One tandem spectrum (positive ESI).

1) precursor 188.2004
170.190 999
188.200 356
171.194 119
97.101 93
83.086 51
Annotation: Tentatively 1-aminoundecan-2-ol, CCCCCCCCCC(O)CN or a related isomer (C11H25NO, [M+H]+). Confidence 0.66. RT = 491 s.
Peak assignments: 83.086 C6H11+ (C5H15NO lost); 97.101 C7H13+ (C4H13NO lost); 170.190 C11H24N+ (H2O lost); 188.200 C11H26NO+ precursor
Chance of each structure for C11H25NO [M+H]+: 1-aminoundecan-2-ol, CCCCCCCCCC(O)CN 0.66; other 0.34

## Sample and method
Source: Orbicella faveolata
Mass spectrometer: impact II
Preparation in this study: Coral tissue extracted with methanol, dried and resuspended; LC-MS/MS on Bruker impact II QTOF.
Material: coral tissue extract
Health: SCTLD present
Time: Winter
Treatment: amoxicillin
Setting: Sand
Project: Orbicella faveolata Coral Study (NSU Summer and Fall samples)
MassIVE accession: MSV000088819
